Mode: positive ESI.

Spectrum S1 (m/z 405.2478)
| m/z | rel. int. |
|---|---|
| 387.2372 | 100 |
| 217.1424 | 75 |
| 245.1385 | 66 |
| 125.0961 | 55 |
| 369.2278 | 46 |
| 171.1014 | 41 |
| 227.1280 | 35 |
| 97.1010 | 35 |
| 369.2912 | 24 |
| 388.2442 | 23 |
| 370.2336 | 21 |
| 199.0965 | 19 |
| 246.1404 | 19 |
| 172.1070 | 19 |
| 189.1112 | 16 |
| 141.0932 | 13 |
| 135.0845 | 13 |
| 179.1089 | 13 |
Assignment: Tentative composition C20H37O8+. RT = 4.3 min.
Peak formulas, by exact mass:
m/z 97.1010 C7H13+
m/z 125.0961 C8H13O+
m/z 171.1014 C9H15O3+
m/z 189.1112 C9H17O4+
m/z 199.0965 C10H15O4+
m/z 217.1424 C11H21O4+
m/z 227.1280 C12H19O4+
m/z 245.1385 C12H21O5+
m/z 369.2278 C20H33O6+ (loss of 2 H2O)
m/z 387.2372 C20H35O7+ (loss of H2O)

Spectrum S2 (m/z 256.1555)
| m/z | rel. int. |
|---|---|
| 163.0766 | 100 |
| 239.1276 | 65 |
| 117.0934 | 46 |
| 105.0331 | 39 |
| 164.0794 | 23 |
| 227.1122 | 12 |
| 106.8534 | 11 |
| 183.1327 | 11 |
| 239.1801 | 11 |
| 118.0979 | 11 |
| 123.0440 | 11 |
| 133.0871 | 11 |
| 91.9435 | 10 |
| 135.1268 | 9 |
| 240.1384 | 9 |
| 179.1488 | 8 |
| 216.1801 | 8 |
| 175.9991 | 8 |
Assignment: Tentative composition C13H22NO4+. This scan alone may not settle the call. RT = 4.3 min

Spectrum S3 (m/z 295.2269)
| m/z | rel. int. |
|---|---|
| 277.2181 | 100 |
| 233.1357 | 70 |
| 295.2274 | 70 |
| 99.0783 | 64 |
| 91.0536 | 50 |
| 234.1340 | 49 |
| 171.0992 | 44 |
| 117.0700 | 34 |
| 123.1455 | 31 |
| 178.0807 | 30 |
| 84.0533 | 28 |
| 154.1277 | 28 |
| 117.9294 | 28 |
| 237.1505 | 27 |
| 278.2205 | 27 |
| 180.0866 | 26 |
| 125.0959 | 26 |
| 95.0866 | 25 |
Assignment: Ion formula C18H31O3+; adduct and structure open. Some main peaks are unassigned, so the spectrum may be mixed. RT = 4.3 min

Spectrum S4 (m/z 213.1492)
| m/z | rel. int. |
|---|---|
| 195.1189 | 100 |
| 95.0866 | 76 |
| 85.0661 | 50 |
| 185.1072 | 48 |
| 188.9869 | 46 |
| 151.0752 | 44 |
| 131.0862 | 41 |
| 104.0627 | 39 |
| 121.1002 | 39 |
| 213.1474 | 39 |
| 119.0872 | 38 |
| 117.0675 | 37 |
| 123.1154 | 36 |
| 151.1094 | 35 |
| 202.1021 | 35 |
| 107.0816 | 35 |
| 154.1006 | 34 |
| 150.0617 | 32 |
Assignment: Tentative composition C12H21O3+. Some main peaks are unassigned, so the spectrum may be mixed. RT = 4.3 min

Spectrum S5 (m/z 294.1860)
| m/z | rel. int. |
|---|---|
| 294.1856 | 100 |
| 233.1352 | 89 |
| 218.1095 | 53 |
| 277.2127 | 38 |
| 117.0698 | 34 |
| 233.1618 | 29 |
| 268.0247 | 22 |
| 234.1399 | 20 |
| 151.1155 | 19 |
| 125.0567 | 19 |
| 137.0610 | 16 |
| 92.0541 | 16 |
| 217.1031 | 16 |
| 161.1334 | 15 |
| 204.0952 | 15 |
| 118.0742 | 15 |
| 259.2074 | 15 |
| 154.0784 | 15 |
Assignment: Tentative composition C20H24NO+. Some main peaks are unassigned, so the spectrum may be mixed. RT = 4.3 min

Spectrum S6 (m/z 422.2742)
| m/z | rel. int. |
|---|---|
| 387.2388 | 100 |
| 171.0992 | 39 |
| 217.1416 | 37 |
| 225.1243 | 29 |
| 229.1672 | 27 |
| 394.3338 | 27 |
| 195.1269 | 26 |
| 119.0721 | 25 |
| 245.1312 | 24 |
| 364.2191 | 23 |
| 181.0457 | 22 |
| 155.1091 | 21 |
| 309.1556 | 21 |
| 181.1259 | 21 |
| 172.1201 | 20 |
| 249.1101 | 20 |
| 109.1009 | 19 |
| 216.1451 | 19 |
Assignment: Ion formula C20H40NO8+; adduct and structure open. This scan alone may not settle the call. Some main peaks are unassigned, so the spectrum may be mixed. RT = 4.3 min

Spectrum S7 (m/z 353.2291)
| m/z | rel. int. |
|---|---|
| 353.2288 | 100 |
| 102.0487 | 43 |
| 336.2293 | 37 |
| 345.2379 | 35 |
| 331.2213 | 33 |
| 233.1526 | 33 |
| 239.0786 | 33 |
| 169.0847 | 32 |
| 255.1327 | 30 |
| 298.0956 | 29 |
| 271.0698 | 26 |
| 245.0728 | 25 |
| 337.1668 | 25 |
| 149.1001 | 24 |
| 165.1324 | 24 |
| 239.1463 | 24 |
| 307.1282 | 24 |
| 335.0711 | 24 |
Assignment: Tentative composition C20H33O5+. This scan alone may not settle the call. Some main peaks are unassigned, so the spectrum may be mixed. RT = 4.3 min

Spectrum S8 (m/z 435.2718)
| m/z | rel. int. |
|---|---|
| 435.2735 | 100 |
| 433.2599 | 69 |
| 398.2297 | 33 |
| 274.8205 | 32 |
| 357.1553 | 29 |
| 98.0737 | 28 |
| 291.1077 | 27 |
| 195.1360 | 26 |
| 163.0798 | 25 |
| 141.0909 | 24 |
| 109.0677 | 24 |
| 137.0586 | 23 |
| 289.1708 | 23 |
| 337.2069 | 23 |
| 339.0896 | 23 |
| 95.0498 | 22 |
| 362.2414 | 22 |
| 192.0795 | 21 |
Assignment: Tentative composition C23H40NaO6+. Some main peaks are unassigned, so the spectrum may be mixed. RT = 4.3 min

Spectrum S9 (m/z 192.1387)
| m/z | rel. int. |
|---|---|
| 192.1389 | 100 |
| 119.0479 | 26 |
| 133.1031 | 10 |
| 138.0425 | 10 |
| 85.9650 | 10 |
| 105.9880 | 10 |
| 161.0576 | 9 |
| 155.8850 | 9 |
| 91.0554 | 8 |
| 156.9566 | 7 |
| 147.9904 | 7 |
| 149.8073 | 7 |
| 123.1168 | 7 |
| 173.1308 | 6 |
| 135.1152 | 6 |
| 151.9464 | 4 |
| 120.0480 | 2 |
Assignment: Ion formula C12H18NO+; adduct and structure open. RT = 4.4 min

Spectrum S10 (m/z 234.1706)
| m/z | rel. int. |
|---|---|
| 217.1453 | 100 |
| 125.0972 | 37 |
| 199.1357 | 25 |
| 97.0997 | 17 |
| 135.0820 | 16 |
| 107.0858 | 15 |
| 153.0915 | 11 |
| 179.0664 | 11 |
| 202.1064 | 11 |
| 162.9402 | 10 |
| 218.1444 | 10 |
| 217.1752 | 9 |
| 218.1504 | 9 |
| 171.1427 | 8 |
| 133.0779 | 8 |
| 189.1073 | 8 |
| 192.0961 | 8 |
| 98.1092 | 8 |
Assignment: Ion formula C11H24NO4+; adduct and structure open. This scan alone may not settle the call. RT = 4.4 min

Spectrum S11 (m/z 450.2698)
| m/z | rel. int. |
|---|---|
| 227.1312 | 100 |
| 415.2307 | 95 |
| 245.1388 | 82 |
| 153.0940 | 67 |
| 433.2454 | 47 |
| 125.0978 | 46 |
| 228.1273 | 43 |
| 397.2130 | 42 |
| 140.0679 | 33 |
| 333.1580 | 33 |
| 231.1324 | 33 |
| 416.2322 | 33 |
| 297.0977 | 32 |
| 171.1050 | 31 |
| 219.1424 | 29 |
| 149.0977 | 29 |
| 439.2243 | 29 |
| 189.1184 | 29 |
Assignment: Ion formula C21H40NO9+; adduct and structure open. This scan alone may not settle the call. Some main peaks are unassigned, so the spectrum may be mixed. RT = 4.5 min

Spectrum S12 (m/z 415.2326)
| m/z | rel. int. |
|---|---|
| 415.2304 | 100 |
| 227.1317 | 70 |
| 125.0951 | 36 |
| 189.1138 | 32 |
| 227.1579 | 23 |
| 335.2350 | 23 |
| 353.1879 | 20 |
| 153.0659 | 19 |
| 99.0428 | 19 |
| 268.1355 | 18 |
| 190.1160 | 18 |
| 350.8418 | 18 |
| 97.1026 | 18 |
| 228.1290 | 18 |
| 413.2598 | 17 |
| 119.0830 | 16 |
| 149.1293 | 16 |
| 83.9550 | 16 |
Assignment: Ion formula C21H35O8+; adduct and structure open. This scan alone may not settle the call. Some main peaks are unassigned, so the spectrum may be mixed. RT = 4.5 min

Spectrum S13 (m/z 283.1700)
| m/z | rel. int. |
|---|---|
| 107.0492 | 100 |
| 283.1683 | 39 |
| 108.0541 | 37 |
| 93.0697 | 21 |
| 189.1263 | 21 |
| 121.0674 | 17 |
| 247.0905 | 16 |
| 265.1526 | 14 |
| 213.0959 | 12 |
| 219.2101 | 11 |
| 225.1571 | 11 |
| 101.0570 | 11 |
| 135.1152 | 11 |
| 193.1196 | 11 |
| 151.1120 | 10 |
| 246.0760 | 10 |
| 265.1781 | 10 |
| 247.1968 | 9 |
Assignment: Ion C19H23O2+, likely [M+H]+ of C19H22O2; structure open. RT = 4.5 min

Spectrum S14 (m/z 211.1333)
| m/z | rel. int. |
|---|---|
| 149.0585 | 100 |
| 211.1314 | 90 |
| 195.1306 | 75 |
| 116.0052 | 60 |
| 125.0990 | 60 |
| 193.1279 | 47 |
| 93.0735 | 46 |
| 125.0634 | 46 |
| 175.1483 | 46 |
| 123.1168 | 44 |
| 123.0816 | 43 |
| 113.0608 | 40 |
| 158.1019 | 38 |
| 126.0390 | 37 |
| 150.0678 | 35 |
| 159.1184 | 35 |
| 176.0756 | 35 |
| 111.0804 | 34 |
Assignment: Tentative composition C12H19O3+. Some main peaks are unassigned, so the spectrum may be mixed. RT = 4.5 min

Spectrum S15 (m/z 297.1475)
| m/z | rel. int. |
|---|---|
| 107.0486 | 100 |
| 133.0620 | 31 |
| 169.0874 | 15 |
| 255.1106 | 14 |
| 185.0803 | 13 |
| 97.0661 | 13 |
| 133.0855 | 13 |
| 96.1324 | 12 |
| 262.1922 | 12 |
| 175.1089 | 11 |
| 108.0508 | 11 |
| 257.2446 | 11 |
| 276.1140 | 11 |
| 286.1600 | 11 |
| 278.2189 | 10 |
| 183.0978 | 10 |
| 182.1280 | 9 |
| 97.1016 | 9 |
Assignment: Ion formula C19H21O3+; adduct and structure open. RT = 4.6 min

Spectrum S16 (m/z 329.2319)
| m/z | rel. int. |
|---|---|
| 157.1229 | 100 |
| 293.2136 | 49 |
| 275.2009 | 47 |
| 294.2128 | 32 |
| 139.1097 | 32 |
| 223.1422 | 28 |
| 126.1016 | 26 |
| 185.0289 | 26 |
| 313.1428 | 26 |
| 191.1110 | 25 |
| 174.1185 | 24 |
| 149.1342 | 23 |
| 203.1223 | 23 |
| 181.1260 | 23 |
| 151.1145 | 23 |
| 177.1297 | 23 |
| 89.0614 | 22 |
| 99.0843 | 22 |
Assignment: Tentative composition C18H33O5+. Some main peaks are unassigned, so the spectrum may be mixed. RT = 4.6 min

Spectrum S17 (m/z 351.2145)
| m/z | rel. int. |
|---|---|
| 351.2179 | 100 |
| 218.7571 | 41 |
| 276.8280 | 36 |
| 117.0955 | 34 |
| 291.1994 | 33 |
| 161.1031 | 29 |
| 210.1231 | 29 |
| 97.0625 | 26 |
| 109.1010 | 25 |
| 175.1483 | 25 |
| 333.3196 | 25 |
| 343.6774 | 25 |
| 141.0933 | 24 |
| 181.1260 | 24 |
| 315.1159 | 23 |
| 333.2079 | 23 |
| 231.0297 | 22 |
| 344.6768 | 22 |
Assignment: Tentative composition C20H31O5+. This scan alone may not settle the call. Some main peaks are unassigned, so the spectrum may be mixed. RT = 4.6 min

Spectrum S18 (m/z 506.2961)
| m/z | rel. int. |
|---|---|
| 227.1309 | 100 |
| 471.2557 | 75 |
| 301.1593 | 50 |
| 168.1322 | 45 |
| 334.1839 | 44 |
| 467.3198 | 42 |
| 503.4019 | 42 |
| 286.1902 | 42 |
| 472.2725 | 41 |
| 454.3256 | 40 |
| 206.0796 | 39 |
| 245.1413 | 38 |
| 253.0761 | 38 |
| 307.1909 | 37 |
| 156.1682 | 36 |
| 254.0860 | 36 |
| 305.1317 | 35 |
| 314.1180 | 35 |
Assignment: Tentative composition C24H44NO10+. This scan alone may not settle the call. Some main peaks are unassigned, so the spectrum may be mixed. RT = 4.6 min

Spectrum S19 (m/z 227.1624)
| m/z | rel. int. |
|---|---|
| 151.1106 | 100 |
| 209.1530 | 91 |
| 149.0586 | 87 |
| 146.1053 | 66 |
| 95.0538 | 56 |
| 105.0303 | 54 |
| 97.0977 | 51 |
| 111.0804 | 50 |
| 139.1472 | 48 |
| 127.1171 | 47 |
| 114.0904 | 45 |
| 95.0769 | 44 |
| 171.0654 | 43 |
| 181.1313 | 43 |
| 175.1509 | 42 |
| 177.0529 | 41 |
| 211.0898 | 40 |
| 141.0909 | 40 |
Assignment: Ion formula C13H23O3+; adduct and structure open. This scan alone may not settle the call. Some main peaks are unassigned, so the spectrum may be mixed. RT = 4.6 min

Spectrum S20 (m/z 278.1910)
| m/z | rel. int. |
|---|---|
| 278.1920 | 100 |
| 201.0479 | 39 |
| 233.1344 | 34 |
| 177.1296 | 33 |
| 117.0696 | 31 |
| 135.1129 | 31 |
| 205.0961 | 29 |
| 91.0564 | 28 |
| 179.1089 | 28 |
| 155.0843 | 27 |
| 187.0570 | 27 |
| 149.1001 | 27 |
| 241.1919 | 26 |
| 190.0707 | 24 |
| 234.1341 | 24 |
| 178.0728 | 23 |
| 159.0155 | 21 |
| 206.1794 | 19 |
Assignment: Tentative composition C20H24N+. Some main peaks are unassigned, so the spectrum may be mixed. RT = 4.6 min

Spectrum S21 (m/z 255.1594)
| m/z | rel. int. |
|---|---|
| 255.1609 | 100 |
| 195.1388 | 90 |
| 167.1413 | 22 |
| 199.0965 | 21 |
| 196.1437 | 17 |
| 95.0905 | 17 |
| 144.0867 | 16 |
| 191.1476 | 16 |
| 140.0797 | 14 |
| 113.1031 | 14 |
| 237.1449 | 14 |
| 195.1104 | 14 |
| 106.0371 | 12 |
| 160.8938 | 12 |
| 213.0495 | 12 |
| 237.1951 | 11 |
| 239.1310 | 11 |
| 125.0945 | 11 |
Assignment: Tentative composition C14H23O4+. RT = 4.7 min

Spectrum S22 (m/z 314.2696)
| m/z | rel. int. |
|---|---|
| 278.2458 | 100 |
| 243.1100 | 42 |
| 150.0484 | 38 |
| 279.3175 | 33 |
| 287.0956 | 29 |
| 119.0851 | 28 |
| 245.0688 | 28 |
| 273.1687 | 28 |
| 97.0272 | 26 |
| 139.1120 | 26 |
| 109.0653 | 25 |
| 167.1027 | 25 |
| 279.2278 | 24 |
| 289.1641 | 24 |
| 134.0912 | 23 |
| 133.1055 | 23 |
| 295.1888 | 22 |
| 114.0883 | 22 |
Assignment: Tentative composition C18H36NO3+. Some main peaks are unassigned, so the spectrum may be mixed. RT = 4.7 min

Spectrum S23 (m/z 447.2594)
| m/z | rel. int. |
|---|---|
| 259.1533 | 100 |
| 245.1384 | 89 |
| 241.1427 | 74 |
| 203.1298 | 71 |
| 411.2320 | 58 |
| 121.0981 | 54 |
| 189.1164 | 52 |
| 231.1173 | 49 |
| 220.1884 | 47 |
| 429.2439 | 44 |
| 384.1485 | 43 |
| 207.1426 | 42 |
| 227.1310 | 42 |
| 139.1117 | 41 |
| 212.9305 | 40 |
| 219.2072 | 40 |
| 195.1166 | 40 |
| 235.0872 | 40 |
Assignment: Tentative composition C22H39O9+. This scan alone may not settle the call. Some main peaks are unassigned, so the spectrum may be mixed. RT = 4.7 min

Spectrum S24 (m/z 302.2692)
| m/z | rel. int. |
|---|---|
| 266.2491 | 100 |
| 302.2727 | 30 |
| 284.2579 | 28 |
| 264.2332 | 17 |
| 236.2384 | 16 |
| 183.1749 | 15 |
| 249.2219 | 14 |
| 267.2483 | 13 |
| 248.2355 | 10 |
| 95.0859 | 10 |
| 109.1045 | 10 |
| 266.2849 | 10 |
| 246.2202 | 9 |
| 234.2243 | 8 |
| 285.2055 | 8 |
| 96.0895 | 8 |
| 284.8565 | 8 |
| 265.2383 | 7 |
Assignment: A weak lead: SPB 17:1;O3, C17H35NO3, [M+H]+. RT = 4.7 min.
Peak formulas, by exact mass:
m/z 95.0859 C7H11+
m/z 183.1749 C12H23O+
m/z 236.2384 C16H30N+ (loss of CH6O3)
m/z 248.2355 C17H30N+ (loss of 3 H2O)
m/z 249.2219 C17H29O+ (loss of 2 H2O + NH3)
m/z 266.2491 C17H32NO+ (loss of 2 H2O)
m/z 284.2579 C17H34NO2+ (loss of H2O)

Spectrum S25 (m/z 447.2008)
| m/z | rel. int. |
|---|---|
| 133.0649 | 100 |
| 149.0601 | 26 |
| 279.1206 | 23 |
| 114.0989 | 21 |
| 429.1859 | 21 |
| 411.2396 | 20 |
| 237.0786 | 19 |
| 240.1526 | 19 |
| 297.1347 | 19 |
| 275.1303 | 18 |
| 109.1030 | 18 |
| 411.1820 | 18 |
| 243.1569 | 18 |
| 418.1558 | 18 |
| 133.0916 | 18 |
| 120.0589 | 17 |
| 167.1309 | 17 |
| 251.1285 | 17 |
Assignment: Ion formula C24H31O8+; adduct and structure open. Some main peaks are unassigned, so the spectrum may be mixed. RT = 4.7 min

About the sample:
Source given for the study: Homo sapiens
Acquired on: maXis
Preparation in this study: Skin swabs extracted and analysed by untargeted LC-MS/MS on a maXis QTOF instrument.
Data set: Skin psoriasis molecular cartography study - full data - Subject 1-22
